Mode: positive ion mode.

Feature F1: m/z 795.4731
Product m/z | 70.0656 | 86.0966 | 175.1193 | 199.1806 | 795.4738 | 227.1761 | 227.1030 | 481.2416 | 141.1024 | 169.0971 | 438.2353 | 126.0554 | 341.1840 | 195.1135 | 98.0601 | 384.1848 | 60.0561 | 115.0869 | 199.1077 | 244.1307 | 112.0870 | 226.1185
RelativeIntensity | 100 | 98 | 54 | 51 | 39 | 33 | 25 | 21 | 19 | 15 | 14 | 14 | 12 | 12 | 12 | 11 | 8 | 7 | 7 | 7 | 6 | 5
ann | C4H8N+ | C5H12N+ | C6H15N4O2+ | C11H23N2O+ | C36H63N10O10+ (precursor) | C12H23N2O2+ | C10H15N2O4+ | - | C7H13N2O+ | C8H13N2O2+ | - | C6H8NO2+ | - | C10H15N2O2+ | C5H8NO+ | C11H26N7O8+ | - | C5H11N2O+ | C9H15N2O3+ | C11H14N7+ | C5H10N3+ | C10H16N3O3+
Annotation: Likely formula C18H31N5O5 ([2M+H]+, ion C36H63N10O10+). Another ion of the same compound would help confirm this. (p = 0.72). Retention time: 134 s.

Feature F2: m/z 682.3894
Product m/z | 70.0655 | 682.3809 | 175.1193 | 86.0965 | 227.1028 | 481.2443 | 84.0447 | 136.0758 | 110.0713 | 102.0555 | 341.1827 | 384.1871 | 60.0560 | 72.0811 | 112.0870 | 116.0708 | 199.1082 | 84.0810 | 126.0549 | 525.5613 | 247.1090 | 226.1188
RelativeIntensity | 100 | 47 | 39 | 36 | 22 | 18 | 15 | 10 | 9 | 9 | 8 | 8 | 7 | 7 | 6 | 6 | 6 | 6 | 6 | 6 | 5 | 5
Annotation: Small ions: 136.0758 C8H10NO+, 116.0708 C5H10NO2+, 112.0870 C5H10N3+, 110.0713 C5H8N3+, 102.0555 C4H8NO2+, 86.0965 C5H12N+, 84.0810 C5H10N+, 84.0447 C4H6NO+, 72.0811 C4H10N+, 70.0655 C4H8N+. Retention time: 134 s.

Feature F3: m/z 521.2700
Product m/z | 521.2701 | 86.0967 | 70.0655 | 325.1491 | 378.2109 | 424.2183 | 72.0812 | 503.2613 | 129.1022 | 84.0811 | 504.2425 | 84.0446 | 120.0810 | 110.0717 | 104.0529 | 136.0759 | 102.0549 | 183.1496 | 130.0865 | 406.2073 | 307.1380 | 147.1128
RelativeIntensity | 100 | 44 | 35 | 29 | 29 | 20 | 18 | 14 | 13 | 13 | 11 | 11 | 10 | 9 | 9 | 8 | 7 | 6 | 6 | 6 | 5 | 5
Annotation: Losses from the precursor: NH3 to 504.2425, H2O to 503.2613. Small ions: 147.1128 C6H15N2O2+, 136.0759 C8H10NO+, 130.0865 C6H12NO2+, 120.0810 C8H10N+, 102.0549 C4H8NO2+, 86.0967 C5H12N+, 84.0811 C5H10N+, 84.0446 C4H6NO+, 72.0812 C4H10N+, 70.0655 C4H8N+. Tentative formulas, best first: C28H37N6O2S+ 0.21. Retention time: 135 s.

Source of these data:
Organism: Mus musculus
Acquired on: Q Exactive
Preparation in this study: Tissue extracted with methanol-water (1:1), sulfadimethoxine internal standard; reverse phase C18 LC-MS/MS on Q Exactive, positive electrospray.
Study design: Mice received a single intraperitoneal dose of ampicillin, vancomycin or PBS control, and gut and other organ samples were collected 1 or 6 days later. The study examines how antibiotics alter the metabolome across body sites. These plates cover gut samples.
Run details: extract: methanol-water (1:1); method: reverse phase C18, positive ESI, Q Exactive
Study: ABX 3D Mouse Plates 1-16
Keywords: 3DMouse
